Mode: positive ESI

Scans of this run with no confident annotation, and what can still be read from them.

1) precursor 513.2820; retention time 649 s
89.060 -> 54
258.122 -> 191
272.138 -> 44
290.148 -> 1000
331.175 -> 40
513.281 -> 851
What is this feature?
Best ion formula, uncertain: C28H42NaO7+. Another ion of the same compound would help confirm this. Estimated probability 0.51.
Fragment ions: 258.122 C14H19NaO3+•; 290.148 C15H23NaO4+•; 331.175 C16H27O7+; 513.281 precursor

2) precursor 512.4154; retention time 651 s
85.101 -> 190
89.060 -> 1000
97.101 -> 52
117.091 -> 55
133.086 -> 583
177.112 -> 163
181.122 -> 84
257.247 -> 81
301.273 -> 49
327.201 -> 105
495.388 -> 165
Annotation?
Likely Dodecylheptaglycol, CCCCCCCCCCCCOCCOCCOCCOCCOCCOCCOCCO or a close isomer (C26H54O8, [M+NH4]+). Estimated probability 0.70.
Candidates for C26H54O8 [M+NH4]+, with the chance of each: Dodecylheptaglycol, CCCCCCCCCCCCOCCOCCOCCOCCOCCOCCOCCO 70%; none of these 30%
Fragment ions: 85.101 C6H13+; 89.060 C4H9O2+; 97.101 C7H13+; 117.091 C6H13O2+; 177.112 C8H17O4+; 181.122 C11H17O2+; 257.247 C16H33O2+; 327.201 C14H31O8+; 495.388 C26H55O8+ (NH3 lost)

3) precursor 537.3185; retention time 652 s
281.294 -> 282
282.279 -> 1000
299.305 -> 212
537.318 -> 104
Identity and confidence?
Ion formula C31H46NaO6+; adduct and structure open. Another ion of the same compound would help confirm this. Some main peaks are unassigned, so the spectrum may be mixed.

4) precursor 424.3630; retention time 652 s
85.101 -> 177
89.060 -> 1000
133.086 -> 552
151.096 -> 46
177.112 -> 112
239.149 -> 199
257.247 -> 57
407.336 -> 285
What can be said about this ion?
Likely Laureth-5, CCCCCCCCCCCCOCCOCCOCCOCCOCCO or a close isomer (C22H46O6, [M+NH4]+). Estimated probability 0.82.
Candidates for C22H46O6 [M+NH4]+, with the chance of each: Laureth-5, CCCCCCCCCCCCOCCOCCOCCOCCOCCO 82%; none of these 18%
Fragment ions: 85.101 C6H13+; 151.096 C6H15O4+; 239.149 C10H23O6+; 407.336 C22H47O6+ (NH3 lost)

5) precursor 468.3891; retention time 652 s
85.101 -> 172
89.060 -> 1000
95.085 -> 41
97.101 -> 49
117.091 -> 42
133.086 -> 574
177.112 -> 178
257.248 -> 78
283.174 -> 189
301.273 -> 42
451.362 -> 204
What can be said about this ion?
Ion C24H54NO7+, likely [M+NH4]+ of C24H50O7; structure open. Estimated probability 0.80.
Candidates for C24H50O7 [M+NH4]+, with the chance of each: Hexaethylene glycol monododecyl ether, CCCCCCCCCCCCOCCOCCOCCOCCOCCOCCO 38%; CCCCCCCCCCC(C)OCCOCCOCCOCCOCCOCCO (in silico) 5%; none of these 57%
Fragment ions: 85.101 C6H13+; 95.085 C7H11+; 97.101 C7H13+; 117.091 C6H13O2+; 257.248 C16H33O2+; 283.174 C12H27O7+; 451.362 C24H51O7+ (NH3 lost)

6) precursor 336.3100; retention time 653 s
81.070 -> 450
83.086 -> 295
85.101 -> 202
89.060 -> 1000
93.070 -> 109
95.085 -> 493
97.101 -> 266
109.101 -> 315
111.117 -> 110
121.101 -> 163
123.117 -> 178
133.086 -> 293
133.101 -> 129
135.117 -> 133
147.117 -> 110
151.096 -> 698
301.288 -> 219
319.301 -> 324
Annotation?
Likely Triethylene Glycol Monododecyl Ether, CCCCCCCCCCCCOCCOCCOCCO or a close isomer (C18H38O4, [M+NH4]+). Estimated probability 0.78.
Candidates for C18H38O4 [M+NH4]+, with the chance of each: Triethylene Glycol Monododecyl Ether, CCCCCCCCCCCCOCCOCCOCCO 78%; 2-[2-[2-(3-methylundecoxy)ethoxy]ethoxy]ethanol, CCCCCCCCC(C)CCOCCOCCOCCO 3%; none of these 19%
Fragment ions: 81.070 C6H9+; 83.086 C6H11+; 85.101 C6H13+; 93.070 C7H9+; 95.085 C7H11+; 97.101 C7H13+; 109.101 C8H13+; 111.117 C8H15+; 123.117 C9H15+; 135.117 C10H15+; 147.117 C11H15+; 151.096 C6H15O4+

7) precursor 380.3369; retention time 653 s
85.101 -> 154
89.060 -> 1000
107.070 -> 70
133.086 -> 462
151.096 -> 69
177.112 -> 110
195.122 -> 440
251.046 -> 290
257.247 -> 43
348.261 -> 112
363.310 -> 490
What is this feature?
Likely 3,6,9,12-Tetraoxatetracosan-1-ol, CCCCCCCCCCCCOCCOCCOCCOCCO or a close isomer (C20H42O5, [M+NH4]+). Class: Organooxygen compounds. Estimated probability 0.82.
Candidates for C20H42O5 [M+NH4]+, with the chance of each: 3,6,9,12-Tetraoxatetracosan-1-ol, CCCCCCCCCCCCOCCOCCOCCOCCO 82%; 2-[2-[2-[2-(3-methylundecoxy)ethoxy]ethoxy]ethoxy]ethanol, CCCCCCCCC(C)CCOCCOCCOCCOCCO 6%; none of these 12%
Fragment ions: 85.101 C6H13+; 107.070 C4H11O3+; 151.096 C6H15O4+; 195.122 C8H19O5+; 363.310 C20H43O5+ (NH3 lost)

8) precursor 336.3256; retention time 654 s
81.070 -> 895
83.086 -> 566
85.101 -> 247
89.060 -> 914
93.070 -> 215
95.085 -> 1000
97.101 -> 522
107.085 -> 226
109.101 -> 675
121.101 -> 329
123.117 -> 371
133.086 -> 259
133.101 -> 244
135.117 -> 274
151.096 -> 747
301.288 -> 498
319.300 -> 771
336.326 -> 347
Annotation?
Best ion formula, uncertain: C22H42NO+. Estimated probability 0.87.
Fragment ions: 81.070 C6H9+; 83.086 C6H11+; 85.101 C6H13+; 93.070 C7H9+; 95.085 C7H11+; 97.101 C7H13+; 107.085 C8H11+; 109.101 C8H13+; 123.117 C9H15+; 135.117 C10H15+; 301.288 C22H37+ (H2O + NH3 lost); 336.326 precursor

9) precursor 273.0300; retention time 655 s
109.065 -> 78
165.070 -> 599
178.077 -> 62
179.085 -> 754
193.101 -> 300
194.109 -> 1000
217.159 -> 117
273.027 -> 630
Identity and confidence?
Best ion formula, uncertain: C15H14Br+. Estimated probability 0.73.
Fragment ions: 165.070 C13H9+; 179.085 C14H11+ (CH3Br lost); 193.101 C15H13+ (HBr lost); 194.109 C15H14+•; 273.027 precursor

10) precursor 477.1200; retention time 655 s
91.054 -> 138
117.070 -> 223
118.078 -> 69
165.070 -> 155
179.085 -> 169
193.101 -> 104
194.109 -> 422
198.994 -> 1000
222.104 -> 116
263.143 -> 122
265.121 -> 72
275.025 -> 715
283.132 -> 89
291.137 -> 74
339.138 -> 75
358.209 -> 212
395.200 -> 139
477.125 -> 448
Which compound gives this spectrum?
Fragments with one fitting formula: 117.070 C9H9+, 91.054 C7H7+. No confident formula. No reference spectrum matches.

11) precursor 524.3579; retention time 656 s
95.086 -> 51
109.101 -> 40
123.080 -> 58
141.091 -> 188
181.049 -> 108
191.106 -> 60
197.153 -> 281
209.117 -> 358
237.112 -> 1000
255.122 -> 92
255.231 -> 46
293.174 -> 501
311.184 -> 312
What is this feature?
Ion C29H50NO7+, likely [M+NH4]+ of C29H46O7; structure open. Estimated probability 0.75.
Fragment ions: 95.086 C7H11+; 109.101 C8H13+; 123.080 C8H11O+; 141.091 C8H13O2+; 181.049 C9H9O4+; 191.106 C12H15O2+; 197.153 C12H21O2+; 209.117 C12H17O3+; 237.112 C13H17O4+; 255.122 C13H19O5+; 255.231 C16H31O2+; 293.174 C17H25O4+; 311.184 C17H27O5+

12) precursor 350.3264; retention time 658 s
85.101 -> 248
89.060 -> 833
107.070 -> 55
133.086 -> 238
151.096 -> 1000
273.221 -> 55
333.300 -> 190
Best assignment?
Tentatively 2-[2-(2-tridecoxyethoxy)ethoxy]ethanol, CCCCCCCCCCCCCOCCOCCOCCO or a related isomer (C19H40O4, [M+NH4]+). Estimated probability 0.56.
Candidates for C19H40O4 [M+NH4]+, with the chance of each: 2-[2-(2-tridecoxyethoxy)ethoxy]ethanol, CCCCCCCCCCCCCOCCOCCOCCO 56%; 2-[2-[2-(11-methyldodecoxy)ethoxy]ethoxy]ethanol, CC(C)CCCCCCCCCCOCCOCCOCCO 7%; none of these 37%
Fragment ions: 85.101 C6H13+; 107.070 C4H11O3+; 151.096 C6H15O4+; 333.300 C19H41O4+ (NH3 lost)

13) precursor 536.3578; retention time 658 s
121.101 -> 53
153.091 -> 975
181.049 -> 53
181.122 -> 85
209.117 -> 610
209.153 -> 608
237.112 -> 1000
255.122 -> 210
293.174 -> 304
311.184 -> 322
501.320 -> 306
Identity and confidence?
Ion C30H50NO7+, likely [M+NH4]+ of C30H46O7; structure open. Estimated probability 0.87.
Fragment ions: 153.091 C9H13O2+; 181.049 C9H9O4+; 181.122 C11H17O2+; 209.117 C12H17O3+; 209.153 C13H21O2+; 237.112 C13H17O4+; 255.122 C13H19O5+; 293.174 C17H25O4+; 311.184 C17H27O5+; 501.320 C30H45O6+ (H2O + NH3 lost)

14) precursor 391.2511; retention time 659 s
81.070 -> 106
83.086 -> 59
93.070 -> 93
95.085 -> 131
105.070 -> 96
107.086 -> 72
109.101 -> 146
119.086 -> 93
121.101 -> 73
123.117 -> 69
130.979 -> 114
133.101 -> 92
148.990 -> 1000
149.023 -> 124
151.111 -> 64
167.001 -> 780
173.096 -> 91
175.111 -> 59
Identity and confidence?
Best ion formula, uncertain: C20H39O5S+. Another ion of the same compound would help confirm this. Estimated probability 0.68.
Fragment ions: 81.070 C6H9+; 83.086 C6H11+; 93.070 C7H9+; 95.085 C7H11+; 105.070 C8H9+; 107.086 C8H11+; 109.101 C8H13+; 119.086 C9H11+; 123.117 C9H15+; 130.979 C4H3O3S+; 148.990 C4H5O4S+; 151.111 C10H15O+; 167.001 C4H7O5S+; 173.096 C12H13O+; 175.111 C12H15O+

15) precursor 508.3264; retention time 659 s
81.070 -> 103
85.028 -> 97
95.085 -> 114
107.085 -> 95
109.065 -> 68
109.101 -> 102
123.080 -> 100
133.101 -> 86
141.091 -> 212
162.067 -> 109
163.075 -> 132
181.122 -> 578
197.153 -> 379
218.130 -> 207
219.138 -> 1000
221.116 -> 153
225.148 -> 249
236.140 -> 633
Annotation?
Best ion formula, uncertain: C28H46NO7+. Estimated probability 0.66.
Fragment ions: 81.070 C6H9+; 85.028 C4H5O2+; 95.085 C7H11+; 107.085 C8H11+; 109.065 C7H9O+; 109.101 C8H13+; 123.080 C8H11O+; 141.091 C8H13O2+; 162.067 C10H10O2+•; 163.075 C10H11O2+; 181.122 C11H17O2+; 197.153 C12H21O2+; 218.130 C14H18O2+•; 219.138 C14H19O2+; 221.116 C13H17O3+; 225.148 C13H21O3+; 236.140 C14H20O3+•
